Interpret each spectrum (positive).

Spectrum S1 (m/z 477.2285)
m/z 81.070 intensiteit 1 [C6H9+]
m/z 83.086 intensiteit 3 [C6H11+]
m/z 87.044 intensiteit 2 [C4H7O2+]
m/z 89.060 intensiteit 17 [C4H9O2+]
m/z 90.063 intensiteit 4
m/z 95.085 intensiteit 1 [C7H11+]
m/z 97.101 intensiteit 1
m/z 103.039 intensiteit 2 [C4H7O3+]
m/z 109.101 intensiteit 1 [C8H13+]
m/z 123.117 intensiteit 2 [C9H15+]
m/z 125.132 intensiteit 1
m/z 131.070 intensiteit 1
m/z 133.086 intensiteit 11
m/z 134.089 intensiteit 4
m/z 140.994 intensiteit 1
m/z 141.113 intensiteit 1
m/z 155.143 intensiteit 1 [C10H19O+]
m/z 162.984 intensiteit 1
m/z 177.113 intensiteit 3 [C8H17O4+]
m/z 178.115 intensiteit 2
m/z 185.042 intensiteit 1 [C6H10NaO5+]
m/z 185.154 intensiteit 4 [C11H21O2+]
m/z 200.780 intensiteit 1
m/z 215.053 intensiteit 5 [C7H12NaO6+]
m/z 245.063 intensiteit 6 [C8H14NaO7+]
m/z 275.074 intensiteit 2 [C9H16NaO8+]
m/z 297.168 intensiteit 1
m/z 305.084 intensiteit 1
m/z 327.178 intensiteit 25 [C15H28NaO6+]
m/z 357.188 intensiteit 5 [C16H30NaO7+]
m/z 387.199 intensiteit 11
m/z 405.098 intensiteit 1
m/z 417.210 intensiteit 19 [C18H34NaO9+ (C2H4O2 lost)]
m/z 447.220 intensiteit 23 [C19H36NaO10+ (CH2O lost)]
m/z 460.283 intensiteit 4
m/z 477.230 intensiteit 100 [C20H38NaO11+ (precursor)]
Call: Best ion formula, uncertain: C20H38NaO11+. RT 6.0 min.

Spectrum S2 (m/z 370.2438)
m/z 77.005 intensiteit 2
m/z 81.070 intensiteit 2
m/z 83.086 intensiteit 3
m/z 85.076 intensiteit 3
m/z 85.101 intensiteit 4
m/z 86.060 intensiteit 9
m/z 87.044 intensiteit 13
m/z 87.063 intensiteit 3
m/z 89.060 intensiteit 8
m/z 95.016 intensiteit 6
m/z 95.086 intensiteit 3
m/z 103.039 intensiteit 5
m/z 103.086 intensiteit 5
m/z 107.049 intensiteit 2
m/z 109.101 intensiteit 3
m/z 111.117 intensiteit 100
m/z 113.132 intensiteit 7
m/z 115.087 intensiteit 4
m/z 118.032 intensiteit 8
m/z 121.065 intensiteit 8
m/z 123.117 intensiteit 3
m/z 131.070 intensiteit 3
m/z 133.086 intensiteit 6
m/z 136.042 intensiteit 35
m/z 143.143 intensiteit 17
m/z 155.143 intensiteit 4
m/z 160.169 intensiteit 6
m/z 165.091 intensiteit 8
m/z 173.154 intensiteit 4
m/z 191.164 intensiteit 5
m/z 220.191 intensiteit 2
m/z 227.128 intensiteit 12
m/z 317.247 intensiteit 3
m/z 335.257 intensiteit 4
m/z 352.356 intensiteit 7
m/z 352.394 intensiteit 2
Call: Fragments with one fitting formula: 160.169 C9H22NO+, 143.143 C9H19O+, 113.132 C8H17+, 111.117 C8H15+, 103.086 C4H11N2O+, 103.039 C4H7O3+, 89.060 C4H9O2+, 87.044 C4H7O2+, 86.060 C4H8NO+. RT 6.0 min.

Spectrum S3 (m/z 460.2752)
m/z 79.039 intensiteit 1
m/z 87.044 intensiteit 5 [C4H7O2+]
m/z 89.060 intensiteit 41 [C4H9O2+]
m/z 103.039 intensiteit 15 [C4H7O3+]
m/z 107.071 intensiteit 1
m/z 111.117 intensiteit 100 [C8H15+]
m/z 113.132 intensiteit 12 [C8H17+]
m/z 117.054 intensiteit 2
m/z 127.112 intensiteit 3
m/z 131.070 intensiteit 1
m/z 133.086 intensiteit 26
m/z 143.143 intensiteit 14 [C9H19O+]
m/z 160.169 intensiteit 3
m/z 173.153 intensiteit 7 [C10H21O2+]
m/z 177.112 intensiteit 8 [C8H17O4+]
m/z 177.126 intensiteit 1
m/z 191.164 intensiteit 11 [C10H23O3+]
m/z 205.106 intensiteit 3
m/z 207.102 intensiteit 2
m/z 220.190 intensiteit 1
m/z 221.138 intensiteit 2
m/z 263.164 intensiteit 1
m/z 327.201 intensiteit 1
m/z 371.228 intensiteit 1
m/z 415.255 intensiteit 6 [C18H39O10+ (CH3NO lost)]
m/z 443.249 intensiteit 2
Call: Best ion formula, uncertain: C19H42NO11+. A better scan would help confirm this. RT 6.0 min.
Ranked candidates for C19H38O11 [M+NH4]+: 0.10 O=COCCOCCOCCOCCOCCOCCOCCOCCOCCO (in silico); 0.90 other

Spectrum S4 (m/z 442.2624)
m/z 81.070 intensiteit 8 [C6H9+]
m/z 83.086 intensiteit 10 [C6H11+]
m/z 85.065 intensiteit 2
m/z 87.080 intensiteit 1
m/z 89.060 intensiteit 3
m/z 95.086 intensiteit 2
m/z 97.101 intensiteit 1
m/z 99.044 intensiteit 4
m/z 99.080 intensiteit 7 [C6H11O+]
m/z 103.039 intensiteit 78 [C4H7O3+]
m/z 109.101 intensiteit 2
m/z 111.117 intensiteit 4 [C8H15+]
m/z 113.096 intensiteit 3
m/z 123.117 intensiteit 25 [C9H15+]
m/z 125.060 intensiteit 1
m/z 125.132 intensiteit 4 [C9H17+]
m/z 133.086 intensiteit 2
m/z 141.127 intensiteit 2
m/z 143.144 intensiteit 2
m/z 153.127 intensiteit 3
m/z 155.143 intensiteit 78 [C10H19O+]
m/z 173.154 intensiteit 17 [C10H21O2+]
m/z 183.138 intensiteit 4 [C11H19O2+]
m/z 185.154 intensiteit 100 [C11H21O2+]
m/z 203.164 intensiteit 17 [C11H23O3+]
m/z 215.164 intensiteit 18 [C12H23O3+]
m/z 233.175 intensiteit 3
m/z 245.175 intensiteit 2
m/z 355.377 intensiteit 3
m/z 397.387 intensiteit 5
Call: Likely formula C19H36O10 ([M+NH4]+, ion C19H40NO10+). RT 6.0 min.

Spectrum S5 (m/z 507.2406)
m/z 81.070 intensiteit 3 [C6H9+]
m/z 82.985 intensiteit 2
m/z 83.085 intensiteit 2 [C6H11+]
m/z 85.101 intensiteit 3 [C6H13+]
m/z 87.044 intensiteit 6 [C4H7O2+]
m/z 89.059 intensiteit 9 [C4H9O2+]
m/z 95.086 intensiteit 3 [C7H11+]
m/z 101.060 intensiteit 3 [C5H9O2+]
m/z 103.039 intensiteit 5 [C4H7O3+]
m/z 109.101 intensiteit 4 [C8H13+]
m/z 123.117 intensiteit 2 [C9H15+]
m/z 123.934 intensiteit 2
m/z 125.132 intensiteit 2 [C9H17+]
m/z 143.106 intensiteit 4 [C8H15O2+]
m/z 185.041 intensiteit 3 [C6H10NaO5+]
m/z 185.154 intensiteit 5 [C11H21O2+]
m/z 196.788 intensiteit 2
m/z 215.052 intensiteit 6 [C7H12NaO6+]
m/z 245.063 intensiteit 8 [C8H14NaO7+]
m/z 258.018 intensiteit 2
m/z 263.723 intensiteit 2
m/z 275.072 intensiteit 5 [C9H16NaO8+]
m/z 305.084 intensiteit 3 [C10H18NaO9+]
m/z 324.325 intensiteit 10
m/z 327.177 intensiteit 24 [C15H28NaO6+]
m/z 327.205 intensiteit 2
m/z 345.952 intensiteit 2
m/z 357.188 intensiteit 7 [C16H30NaO7+]
m/z 387.197 intensiteit 10
m/z 417.207 intensiteit 11
m/z 418.994 intensiteit 5
m/z 447.219 intensiteit 19 [C19H36NaO10+ (C2H4O2 lost)]
m/z 472.371 intensiteit 4
m/z 477.231 intensiteit 21 [C20H38NaO11+ (CH2O lost)]
m/z 507.240 intensiteit 100 [C21H40NaO12+ (precursor)]
Call: Likely formula C21H40O12 ([M+Na]+, ion C21H40NaO12+). Another ion of the same compound would help confirm this. RT 6.0 min.

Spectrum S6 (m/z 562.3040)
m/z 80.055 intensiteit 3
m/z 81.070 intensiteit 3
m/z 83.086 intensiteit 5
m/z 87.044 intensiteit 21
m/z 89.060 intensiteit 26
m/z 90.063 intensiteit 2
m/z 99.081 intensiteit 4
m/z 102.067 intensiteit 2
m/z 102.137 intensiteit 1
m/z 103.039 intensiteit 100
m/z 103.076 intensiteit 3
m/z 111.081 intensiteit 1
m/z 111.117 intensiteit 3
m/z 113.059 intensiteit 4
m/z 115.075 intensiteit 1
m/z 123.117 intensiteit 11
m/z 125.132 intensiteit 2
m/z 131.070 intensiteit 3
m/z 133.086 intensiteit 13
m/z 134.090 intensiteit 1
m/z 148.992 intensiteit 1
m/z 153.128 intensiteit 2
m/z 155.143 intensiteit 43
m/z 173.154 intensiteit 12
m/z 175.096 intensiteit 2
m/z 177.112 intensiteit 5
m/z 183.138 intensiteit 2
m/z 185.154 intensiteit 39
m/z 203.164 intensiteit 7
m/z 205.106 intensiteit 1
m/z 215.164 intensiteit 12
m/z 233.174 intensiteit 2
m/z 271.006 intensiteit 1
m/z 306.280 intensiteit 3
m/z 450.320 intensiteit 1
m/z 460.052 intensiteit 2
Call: Fragments with one fitting formula: 155.143 C10H19O+, 123.117 C9H15+, 103.039 C4H7O3+, 89.060 C4H9O2+, 87.044 C4H7O2+, 83.086 C6H11+. Ranked ion formulas (unconfirmed): C27H48NO9S+, score 0.19; C30H44NO9+, score 0.11. RT 6.0 min.

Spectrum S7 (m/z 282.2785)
m/z 79.054 intensiteit 5 [C6H7+]
m/z 81.070 intensiteit 29 [C6H9+]
m/z 83.086 intensiteit 47 [C6H11+]
m/z 85.101 intensiteit 8 [C6H13+]
m/z 86.060 intensiteit 8 [C4H8NO+]
m/z 87.044 intensiteit 14
m/z 93.070 intensiteit 12 [C7H9+]
m/z 95.085 intensiteit 29 [C7H11+]
m/z 97.065 intensiteit 12 [C6H9O+]
m/z 97.101 intensiteit 48 [C7H13+]
m/z 100.076 intensiteit 16 [C5H10NO+]
m/z 103.039 intensiteit 42
m/z 107.086 intensiteit 14 [C8H11+]
m/z 109.101 intensiteit 18 [C8H13+]
m/z 111.080 intensiteit 15 [C7H11O+]
m/z 111.117 intensiteit 22 [C8H15+]
m/z 114.091 intensiteit 17 [C6H12NO+]
m/z 121.101 intensiteit 22 [C9H13+]
m/z 123.117 intensiteit 12 [C9H15+]
m/z 125.096 intensiteit 9 [C8H13O+]
m/z 125.132 intensiteit 8 [C9H17+]
m/z 128.107 intensiteit 12 [C7H14NO+]
m/z 135.117 intensiteit 27 [C10H15+]
m/z 139.112 intensiteit 7 [C9H15O+]
m/z 142.122 intensiteit 7 [C8H16NO+]
m/z 149.132 intensiteit 19 [C11H17+]
m/z 153.127 intensiteit 5 [C10H17O+]
m/z 156.138 intensiteit 4 [C9H18NO+]
m/z 163.148 intensiteit 13
m/z 165.163 intensiteit 4 [C12H21+]
m/z 170.153 intensiteit 5 [C10H20NO+]
m/z 177.163 intensiteit 6
m/z 191.179 intensiteit 6
m/z 247.242 intensiteit 38 [C18H31+ (H2O + NH3 lost)]
m/z 265.252 intensiteit 35 [C18H33O+ (NH3 lost)]
m/z 282.278 intensiteit 100 [C18H36NO+ (precursor)]
Call: A weak lead: FA 18:1 amide, C18H35NO, [M+H]+. RT 5.9 min.

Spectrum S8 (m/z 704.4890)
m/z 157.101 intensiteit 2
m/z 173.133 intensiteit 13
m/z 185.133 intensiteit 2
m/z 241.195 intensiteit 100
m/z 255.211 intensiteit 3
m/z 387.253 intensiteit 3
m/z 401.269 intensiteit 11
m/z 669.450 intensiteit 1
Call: Ranked ion formulas (unconfirmed): C44H66NO6+, score 0.60; C37H71NO9P+, score 0.12. Under C44H66NO6+: main product ions: 401.269 C25H37O4+, 241.195 C18H25+, 173.133 C13H17+. RT 6.0 min.

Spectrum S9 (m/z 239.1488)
m/z 81.070 intensiteit 2
m/z 83.086 intensiteit 1
m/z 85.029 intensiteit 2
m/z 87.044 intensiteit 2
m/z 89.060 intensiteit 100 [C4H9O2+ (piece *CCOCCO)]
m/z 95.086 intensiteit 2
m/z 99.044 intensiteit 4
m/z 107.070 intensiteit 2
m/z 109.101 intensiteit 1
m/z 127.075 intensiteit 5 [C7H11O2+]
m/z 130.086 intensiteit 1
m/z 133.086 intensiteit 43
m/z 139.111 intensiteit 1
m/z 151.097 intensiteit 3
m/z 177.112 intensiteit 4
m/z 195.123 intensiteit 2
m/z 221.190 intensiteit 1
m/z 239.149 intensiteit 11 [C10H23O6+ (precursor)]
Call: [M+H]+ of C10H22O6, probably pentaethylene glycol, OCCOCCOCCOCCOCCO. RT 6.1 min.
Ranked candidates for C10H22O6 [M+H]+: 0.89 pentaethylene glycol, OCCOCCOCCOCCOCCO; 0.11 other

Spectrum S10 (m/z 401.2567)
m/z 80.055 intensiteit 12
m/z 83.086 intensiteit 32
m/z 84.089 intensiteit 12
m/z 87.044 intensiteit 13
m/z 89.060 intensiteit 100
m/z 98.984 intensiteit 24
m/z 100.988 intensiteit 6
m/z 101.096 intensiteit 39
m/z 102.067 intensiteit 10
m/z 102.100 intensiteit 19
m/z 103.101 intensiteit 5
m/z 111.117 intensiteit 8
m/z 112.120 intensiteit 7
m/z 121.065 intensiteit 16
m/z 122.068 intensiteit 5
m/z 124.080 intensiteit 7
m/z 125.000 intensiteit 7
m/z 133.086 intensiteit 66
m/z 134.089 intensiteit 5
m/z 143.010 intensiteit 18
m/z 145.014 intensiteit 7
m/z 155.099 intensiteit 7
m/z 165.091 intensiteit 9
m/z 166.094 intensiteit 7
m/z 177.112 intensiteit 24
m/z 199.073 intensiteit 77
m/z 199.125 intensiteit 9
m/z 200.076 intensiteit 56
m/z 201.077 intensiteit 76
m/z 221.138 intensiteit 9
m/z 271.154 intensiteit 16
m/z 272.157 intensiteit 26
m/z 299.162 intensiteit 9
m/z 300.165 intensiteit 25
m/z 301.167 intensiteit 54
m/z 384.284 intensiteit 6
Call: Fragments with one fitting formula: 121.065 C8H9O+, 111.117 C8H15+, 101.096 C6H13O+, 89.060 C4H9O2+, 87.044 C4H7O2+, 83.086 C6H11+. RT 6.0 min.

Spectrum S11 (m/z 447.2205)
m/z 81.070 intensiteit 1
m/z 83.086 intensiteit 2 [C6H11+]
m/z 85.101 intensiteit 1 [C6H13+]
m/z 87.044 intensiteit 1
m/z 89.060 intensiteit 2 [C4H9O2+]
m/z 95.086 intensiteit 1
m/z 103.039 intensiteit 3 [C4H7O3+]
m/z 109.101 intensiteit 1
m/z 123.117 intensiteit 1
m/z 125.132 intensiteit 1
m/z 133.086 intensiteit 1
m/z 135.116 intensiteit 1
m/z 149.023 intensiteit 1 [C8H5O3+]
m/z 155.143 intensiteit 2 [C10H19O+]
m/z 185.042 intensiteit 1
m/z 185.154 intensiteit 6 [C11H21O2+]
m/z 215.053 intensiteit 5 [C7H12NaO6+]
m/z 229.000 intensiteit 1
m/z 245.064 intensiteit 3 [C8H14NaO7+]
m/z 275.073 intensiteit 2 [C9H16NaO8+]
m/z 297.168 intensiteit 1
m/z 327.178 intensiteit 33 [C15H28NaO6+]
m/z 357.188 intensiteit 8 [C16H30NaO7+ (C3H6O3 lost)]
m/z 387.199 intensiteit 20 [C17H32NaO8+ (C2H4O2 lost)]
m/z 417.209 intensiteit 26 [C18H34NaO9+ (CH2O lost)]
m/z 447.220 intensiteit 100 [C19H36NaO10+ (precursor)]
Call: Likely formula C19H36O10 ([M+Na]+, ion C19H36NaO10+). Another ion of the same compound would help confirm this. RT 6.0 min.

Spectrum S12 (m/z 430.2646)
m/z 79.039 intensiteit 1
m/z 87.044 intensiteit 6 [C4H7O2+]
m/z 89.060 intensiteit 2
m/z 103.039 intensiteit 11 [C4H7O3+]
m/z 111.117 intensiteit 100 [C8H15+]
m/z 113.132 intensiteit 10 [C8H17+]
m/z 127.112 intensiteit 1
m/z 133.086 intensiteit 1
m/z 143.143 intensiteit 15 [C9H19O+]
m/z 160.170 intensiteit 4 [C9H22NO+]
m/z 173.154 intensiteit 5 [C10H21O2+]
m/z 191.164 intensiteit 11 [C10H23O3+]
m/z 220.191 intensiteit 1
Call: Best ion formula, uncertain: C18H40NO10+. Another ion of the same compound would help confirm this. RT 6.0 min.

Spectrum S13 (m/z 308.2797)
m/z 83.086 intensiteit 4
m/z 85.065 intensiteit 2
m/z 85.101 intensiteit 24 [C6H13+]
m/z 87.044 intensiteit 2
m/z 89.060 intensiteit 100
m/z 95.086 intensiteit 2
m/z 97.101 intensiteit 2
m/z 99.117 intensiteit 2
m/z 101.060 intensiteit 2
m/z 107.070 intensiteit 6 [C4H11O3+]
m/z 109.102 intensiteit 2
m/z 123.117 intensiteit 2
m/z 133.086 intensiteit 33
m/z 141.164 intensiteit 3
m/z 151.096 intensiteit 88 [C6H15O4+]
m/z 159.065 intensiteit 4
m/z 171.138 intensiteit 2
m/z 181.142 intensiteit 1
m/z 206.871 intensiteit 1
m/z 229.216 intensiteit 3
m/z 291.254 intensiteit 31 [C16H35O4+ (NH3 lost)]
Call: [M+NH4]+ of C16H34O4; a weak lead is 2-[2-(2-decoxyethoxy)ethoxy]ethanol, CCCCCCCCCCOCCOCCOCCO or something close to it. RT 6.0 min.
Ranked candidates for C16H34O4 [M+NH4]+: 0.56 2-[2-(2-decoxyethoxy)ethoxy]ethanol, CCCCCCCCCCOCCOCCOCCO; 0.11 2-[2-[2-(8-methylnonoxy)ethoxy]ethoxy]ethanol, CC(C)CCCCCCCOCCOCCOCCO; 0.33 other

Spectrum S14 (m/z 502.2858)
m/z 81.070 intensiteit 7 [C6H9+]
m/z 83.086 intensiteit 8 [C6H11+]
m/z 85.065 intensiteit 2
m/z 85.101 intensiteit 1
m/z 87.044 intensiteit 9 [C4H7O2+]
m/z 87.081 intensiteit 1
m/z 89.060 intensiteit 7 [C4H9O2+]
m/z 95.086 intensiteit 2
m/z 99.044 intensiteit 1
m/z 99.080 intensiteit 6 [C6H11O+]
m/z 103.039 intensiteit 100 [C4H7O3+]
m/z 109.102 intensiteit 2
m/z 111.117 intensiteit 3
m/z 113.060 intensiteit 1
m/z 113.096 intensiteit 2
m/z 115.112 intensiteit 1
m/z 121.065 intensiteit 1
m/z 121.101 intensiteit 1
m/z 123.117 intensiteit 19 [C9H15+]
m/z 125.132 intensiteit 4
m/z 131.071 intensiteit 1
m/z 133.086 intensiteit 5
m/z 143.142 intensiteit 1
m/z 153.128 intensiteit 2
m/z 155.143 intensiteit 71 [C10H19O+]
m/z 165.091 intensiteit 1
m/z 173.154 intensiteit 18 [C10H21O2+]
m/z 177.112 intensiteit 1
m/z 183.138 intensiteit 4
m/z 185.153 intensiteit 71 [C11H21O2+]
m/z 203.164 intensiteit 14 [C11H23O3+]
m/z 215.164 intensiteit 17 [C12H23O3+]
m/z 233.175 intensiteit 3
m/z 245.175 intensiteit 1
m/z 340.229 intensiteit 2
m/z 359.206 intensiteit 3
Call: Likely formula C21H40O12 ([M+NH4]+, ion C21H44NO12+). RT 6.1 min.

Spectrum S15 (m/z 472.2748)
m/z 81.070 intensiteit 7 [C6H9+]
m/z 83.086 intensiteit 10 [C6H11+]
m/z 85.065 intensiteit 2
m/z 87.080 intensiteit 1
m/z 99.080 intensiteit 8 [C6H11O+]
m/z 103.039 intensiteit 100 [C4H7O3+]
m/z 111.117 intensiteit 2
m/z 113.096 intensiteit 3
m/z 123.117 intensiteit 22 [C9H15+]
m/z 125.132 intensiteit 4
m/z 141.127 intensiteit 1
m/z 143.143 intensiteit 2
m/z 153.127 intensiteit 3
m/z 155.143 intensiteit 79 [C10H19O+]
m/z 173.154 intensiteit 17 [C10H21O2+]
m/z 183.138 intensiteit 4
m/z 185.153 intensiteit 84 [C11H21O2+]
m/z 203.164 intensiteit 14 [C11H23O3+]
m/z 215.164 intensiteit 17 [C12H23O3+]
m/z 233.175 intensiteit 3
m/z 245.175 intensiteit 1
Call: Likely formula C20H38O11 ([M+NH4]+, ion C20H42NO11+). RT 5.9 min.

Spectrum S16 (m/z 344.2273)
m/z 81.070 intensiteit 11 [C6H9+]
m/z 82.073 intensiteit 2
m/z 83.086 intensiteit 3
m/z 87.044 intensiteit 7 [C4H7O2+]
m/z 89.060 intensiteit 100 [C4H9O2+ (piece *CCOCCO)]
m/z 95.016 intensiteit 4
m/z 95.086 intensiteit 7 [C7H11+]
m/z 96.015 intensiteit 1
m/z 96.089 intensiteit 2
m/z 97.101 intensiteit 2
m/z 107.070 intensiteit 2
m/z 109.101 intensiteit 5 [C8H13+]
m/z 110.105 intensiteit 2
m/z 113.059 intensiteit 2
m/z 123.117 intensiteit 2
m/z 131.070 intensiteit 2
m/z 133.086 intensiteit 74
m/z 161.063 intensiteit 1
m/z 175.096 intensiteit 1
m/z 177.112 intensiteit 20 [C8H17O4+ (piece *CCOCCOCCOCCO)]
m/z 195.123 intensiteit 1
m/z 221.138 intensiteit 3
m/z 239.148 intensiteit 4
m/z 277.215 intensiteit 1
m/z 283.175 intensiteit 4
m/z 295.227 intensiteit 2
m/z 302.222 intensiteit 3
m/z 309.276 intensiteit 1
m/z 326.258 intensiteit 3
m/z 327.201 intensiteit 46 [C14H31O8+ (NH3 lost)]
m/z 344.226 intensiteit 1 [C14H34NO8+ (precursor)]
Call: [M+NH4]+ of C14H30O8, probably heptaethylene glycol, OCCOCCOCCOCCOCCOCCOCCO. RT 6.1 min.
Ranked candidates for C14H30O8 [M+NH4]+: 0.76 heptaethylene glycol, OCCOCCOCCOCCOCCOCCOCCO; 0.24 other

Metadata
Mass spectrometer: Q Exactive
This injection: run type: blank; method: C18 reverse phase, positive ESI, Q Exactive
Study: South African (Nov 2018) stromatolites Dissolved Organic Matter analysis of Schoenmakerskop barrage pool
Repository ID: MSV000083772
